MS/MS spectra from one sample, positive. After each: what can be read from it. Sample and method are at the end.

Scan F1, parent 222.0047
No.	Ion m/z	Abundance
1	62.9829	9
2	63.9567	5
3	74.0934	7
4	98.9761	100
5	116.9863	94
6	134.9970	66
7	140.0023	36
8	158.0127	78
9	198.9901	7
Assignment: Likely calcium adduct ion: CaC6H9NO4Na+. Confidence 0.94. RT = 551 s

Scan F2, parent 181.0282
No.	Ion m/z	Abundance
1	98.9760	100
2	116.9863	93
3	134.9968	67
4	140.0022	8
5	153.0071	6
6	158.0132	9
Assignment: Likely calcium adduct ion: CaC9H10Na+. Confidence 0.95. RT = 554 s

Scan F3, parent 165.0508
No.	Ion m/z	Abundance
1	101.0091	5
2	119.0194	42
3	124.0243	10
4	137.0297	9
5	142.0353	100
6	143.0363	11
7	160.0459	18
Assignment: Likely magnesium adduct ion: MgC6H9N2O2+. Confidence 0.94. RT = 558 s

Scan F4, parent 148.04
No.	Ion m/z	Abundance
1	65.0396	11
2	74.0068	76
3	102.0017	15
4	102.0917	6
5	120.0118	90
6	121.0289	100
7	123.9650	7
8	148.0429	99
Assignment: Low-mass fragments fit 65.0396 C5H5+. No confident formula. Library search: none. RT = 559 s

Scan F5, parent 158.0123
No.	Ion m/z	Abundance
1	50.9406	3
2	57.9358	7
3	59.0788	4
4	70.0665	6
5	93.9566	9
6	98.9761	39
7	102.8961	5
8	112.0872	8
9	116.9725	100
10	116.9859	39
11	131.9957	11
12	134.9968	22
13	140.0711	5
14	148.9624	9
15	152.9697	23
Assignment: Likely inorganic or metal-containing ion. Confidence 0.80. RT = 559 s

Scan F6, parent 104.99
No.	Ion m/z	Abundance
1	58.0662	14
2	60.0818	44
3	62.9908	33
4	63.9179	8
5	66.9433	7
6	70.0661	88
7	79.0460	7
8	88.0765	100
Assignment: No confident formula. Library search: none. RT = 559 s

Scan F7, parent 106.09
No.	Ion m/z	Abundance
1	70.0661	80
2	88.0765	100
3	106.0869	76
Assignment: No confident formula. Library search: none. RT = 562 s

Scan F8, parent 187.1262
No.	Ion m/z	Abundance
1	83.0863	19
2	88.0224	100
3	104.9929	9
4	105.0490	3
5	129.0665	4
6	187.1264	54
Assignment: Low-mass fragments fit 83.0863 C6H11+. No confident formula. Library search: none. RT = 562 s

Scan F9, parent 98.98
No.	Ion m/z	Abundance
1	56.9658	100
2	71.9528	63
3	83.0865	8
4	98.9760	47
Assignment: Likely inorganic or metal-containing ion. Confidence 0.80. RT = 563 s

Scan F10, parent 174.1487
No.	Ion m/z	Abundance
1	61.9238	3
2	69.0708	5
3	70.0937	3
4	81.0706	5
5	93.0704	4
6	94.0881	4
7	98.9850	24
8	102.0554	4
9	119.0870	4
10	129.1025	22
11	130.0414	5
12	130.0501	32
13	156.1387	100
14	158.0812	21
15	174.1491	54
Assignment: Low-mass fragments fit 69.0708 C5H9+. No confident formula. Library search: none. RT = 564 s

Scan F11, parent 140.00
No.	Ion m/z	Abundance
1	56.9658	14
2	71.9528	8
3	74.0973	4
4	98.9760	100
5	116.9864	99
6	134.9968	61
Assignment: Likely inorganic or metal-containing ion. Confidence 0.80. RT = 565 s

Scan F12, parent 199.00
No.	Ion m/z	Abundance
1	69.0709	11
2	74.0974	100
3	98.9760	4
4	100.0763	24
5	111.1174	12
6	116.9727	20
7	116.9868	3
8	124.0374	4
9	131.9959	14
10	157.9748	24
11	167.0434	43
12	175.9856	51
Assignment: Likely metal adduct ion. Confidence 0.70. RT = 571 s

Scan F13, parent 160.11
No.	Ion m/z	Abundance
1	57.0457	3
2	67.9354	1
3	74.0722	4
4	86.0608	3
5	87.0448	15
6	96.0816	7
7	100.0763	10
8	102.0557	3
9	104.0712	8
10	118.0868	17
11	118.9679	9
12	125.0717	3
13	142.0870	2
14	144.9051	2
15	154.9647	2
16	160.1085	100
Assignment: Low-mass fragments fit 118.0868 C5H12NO2+, 104.0712 C4H10NO2+, 87.0448 C4H7O2+. No confident formula. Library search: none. RT = 572 s

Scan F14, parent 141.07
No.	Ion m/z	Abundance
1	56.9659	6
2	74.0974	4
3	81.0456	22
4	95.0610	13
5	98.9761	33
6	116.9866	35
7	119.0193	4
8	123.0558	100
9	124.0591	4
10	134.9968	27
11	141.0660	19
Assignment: No confident formula. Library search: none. RT = 574 s

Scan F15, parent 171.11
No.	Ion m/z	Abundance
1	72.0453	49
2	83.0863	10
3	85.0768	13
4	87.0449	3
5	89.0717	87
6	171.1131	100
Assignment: Low-mass fragments fit 89.0717 C3H9N2O+. No confident formula. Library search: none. RT = 576 s

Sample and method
Species: Geodermatophilaceae_bacterium
MS platform: Q Exactive
Preparation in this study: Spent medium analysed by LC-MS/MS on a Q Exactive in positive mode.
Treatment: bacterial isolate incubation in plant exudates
Strain: URHB0062
Method: Q Exactive, positive mode, LC-MS/MS
Material: spent medium
Dataset: Avena isolates exudates uptake
Keywords: Avena, isolates, exudates, uptake
